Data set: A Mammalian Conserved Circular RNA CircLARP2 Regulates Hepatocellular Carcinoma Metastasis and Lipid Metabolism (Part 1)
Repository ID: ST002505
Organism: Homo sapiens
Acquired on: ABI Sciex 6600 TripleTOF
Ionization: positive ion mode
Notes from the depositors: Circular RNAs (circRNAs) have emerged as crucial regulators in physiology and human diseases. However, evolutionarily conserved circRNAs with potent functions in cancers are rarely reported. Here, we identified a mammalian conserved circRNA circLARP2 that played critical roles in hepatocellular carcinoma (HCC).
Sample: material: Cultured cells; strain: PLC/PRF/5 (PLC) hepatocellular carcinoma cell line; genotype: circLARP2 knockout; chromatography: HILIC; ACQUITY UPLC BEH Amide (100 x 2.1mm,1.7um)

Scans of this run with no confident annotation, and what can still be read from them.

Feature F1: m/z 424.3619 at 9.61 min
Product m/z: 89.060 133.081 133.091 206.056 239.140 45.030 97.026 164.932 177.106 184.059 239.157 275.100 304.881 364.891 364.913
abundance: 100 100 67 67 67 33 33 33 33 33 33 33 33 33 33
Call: Ion formula probably C22H50NO6+. A better scan would help confirm this. Much of the strong signal is not assigned to this ion. The spectrum may be mixed.

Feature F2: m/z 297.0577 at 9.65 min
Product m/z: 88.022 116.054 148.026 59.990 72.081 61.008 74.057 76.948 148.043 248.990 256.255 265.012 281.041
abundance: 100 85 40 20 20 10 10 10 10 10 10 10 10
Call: Ion formula probably C9H17N2O5S2+. Estimated probability 0.87. The spectrum may be mixed.
Fragment ions: 59.990 CH2NS+; 72.081 C4H10N+; 88.022 C3H6NS+; 116.054 C5H10NS+; 148.043 C5H10NO2S+

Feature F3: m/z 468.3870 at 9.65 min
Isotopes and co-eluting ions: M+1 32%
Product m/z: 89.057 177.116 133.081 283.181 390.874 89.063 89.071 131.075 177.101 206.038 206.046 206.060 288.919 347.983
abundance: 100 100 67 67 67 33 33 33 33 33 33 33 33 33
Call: Ion formula probably C24H54NO7+. A better scan would help confirm this. Much of the strong signal is not assigned to this ion.

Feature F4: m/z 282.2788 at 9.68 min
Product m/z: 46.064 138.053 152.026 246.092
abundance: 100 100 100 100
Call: Ion formula probably C18H36NO+. The spectrum may be mixed.

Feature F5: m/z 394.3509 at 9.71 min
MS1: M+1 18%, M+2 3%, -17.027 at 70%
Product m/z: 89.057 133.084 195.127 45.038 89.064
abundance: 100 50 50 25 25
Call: The ion is C21H48NO5+. A better scan would help confirm this. Much of the strong signal is not assigned to this ion.

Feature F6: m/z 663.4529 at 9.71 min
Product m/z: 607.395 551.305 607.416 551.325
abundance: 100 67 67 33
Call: Tentatively Tris(2,4-di-tert-butylphenyl)phosphate, CC(C)(C)c1ccc(OP(=O)(Oc2ccc(C(C)(C)C)cc2C(C)(C)C)Oc2ccc(C(C)(C)C)cc2C(C)(C)C)c(C(C)(C)C)c1 (C42H63O4P, [M+H]+). Estimated probability 0.67. The spectrum may be mixed.
Possible structures for C42H63O4P [M+H]+ (probability): Tris(2,4-di-tert-butylphenyl)phosphate, CC(C)(C)c1ccc(OP(=O)(Oc2ccc(C(C)(C)C)cc2C(C)(C)C)Oc2ccc(C(C)(C)C)cc2C(C)(C)C)c(C(C)(C)C)c1 0.67; other 0.33
Fragment ions: 551.325 C34H48O4P+; 607.395 C38H56O4P+ (loss of C4H8)

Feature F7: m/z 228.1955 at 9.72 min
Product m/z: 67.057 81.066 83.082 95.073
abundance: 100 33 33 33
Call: Likely formula C13H25NO2 ([M+H]+, ion C13H26NO2+). Much of the strong signal is not assigned to this ion.

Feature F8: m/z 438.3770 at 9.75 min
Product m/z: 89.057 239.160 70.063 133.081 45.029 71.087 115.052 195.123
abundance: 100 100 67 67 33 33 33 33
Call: The ion is C23H52NO6+. A better scan would help confirm this. Much of the strong signal is not assigned to this ion.

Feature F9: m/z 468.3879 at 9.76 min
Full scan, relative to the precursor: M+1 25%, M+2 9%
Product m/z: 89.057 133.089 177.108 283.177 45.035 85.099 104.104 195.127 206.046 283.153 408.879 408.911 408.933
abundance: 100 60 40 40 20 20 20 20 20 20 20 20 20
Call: The ion is C24H54NO7+. A better scan would help confirm this. Much of the strong signal is not assigned to this ion.

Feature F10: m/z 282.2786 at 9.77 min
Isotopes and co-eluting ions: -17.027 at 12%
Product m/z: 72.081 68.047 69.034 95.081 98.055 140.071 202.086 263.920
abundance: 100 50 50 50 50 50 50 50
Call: Ion formula probably C18H36NO+. Much of the strong signal is not assigned to this ion.

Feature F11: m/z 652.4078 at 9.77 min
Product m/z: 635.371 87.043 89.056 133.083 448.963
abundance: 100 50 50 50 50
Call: Ion formula probably C28H62NO15+. The spectrum may be mixed.

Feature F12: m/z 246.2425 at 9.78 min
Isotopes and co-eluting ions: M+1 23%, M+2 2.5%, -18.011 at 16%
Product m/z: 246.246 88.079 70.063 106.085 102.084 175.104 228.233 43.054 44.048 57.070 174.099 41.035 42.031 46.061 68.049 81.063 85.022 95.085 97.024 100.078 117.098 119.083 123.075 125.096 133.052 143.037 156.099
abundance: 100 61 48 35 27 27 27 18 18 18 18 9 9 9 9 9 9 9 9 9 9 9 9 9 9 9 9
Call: Neutral losses: H2O to 228.233. Small ions: 106.085 C4H12NO2+, 57.070 C4H9+, 43.054 C3H7+.

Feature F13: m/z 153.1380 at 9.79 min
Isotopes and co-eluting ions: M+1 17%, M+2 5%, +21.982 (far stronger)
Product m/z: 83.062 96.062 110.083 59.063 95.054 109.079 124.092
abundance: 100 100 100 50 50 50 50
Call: Ion formula probably C9H17N2+.

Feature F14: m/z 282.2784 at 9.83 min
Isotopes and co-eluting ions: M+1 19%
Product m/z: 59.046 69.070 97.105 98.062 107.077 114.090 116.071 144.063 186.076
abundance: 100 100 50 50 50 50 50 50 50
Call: Ion formula probably C18H36NO+. Much of the strong signal is not assigned to this ion.

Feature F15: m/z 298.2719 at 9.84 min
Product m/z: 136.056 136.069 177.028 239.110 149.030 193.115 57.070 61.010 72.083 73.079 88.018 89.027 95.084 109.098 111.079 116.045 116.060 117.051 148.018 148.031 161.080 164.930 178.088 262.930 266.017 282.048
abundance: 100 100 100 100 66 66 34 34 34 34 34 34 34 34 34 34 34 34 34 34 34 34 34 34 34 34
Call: Ion formula probably C18H36NO2+. A better scan would help confirm this. Much of the strong signal is not assigned to this ion. The spectrum may be mixed.

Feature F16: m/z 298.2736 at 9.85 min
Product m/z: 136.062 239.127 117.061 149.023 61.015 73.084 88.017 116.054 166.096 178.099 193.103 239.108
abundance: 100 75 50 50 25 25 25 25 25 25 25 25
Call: Ion formula probably C18H36NO2+. Much of the strong signal is not assigned to this ion. The spectrum may be mixed.

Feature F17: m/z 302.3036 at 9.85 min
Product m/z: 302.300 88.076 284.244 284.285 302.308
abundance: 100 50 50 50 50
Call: Ion formula probably C18H40NO2+.
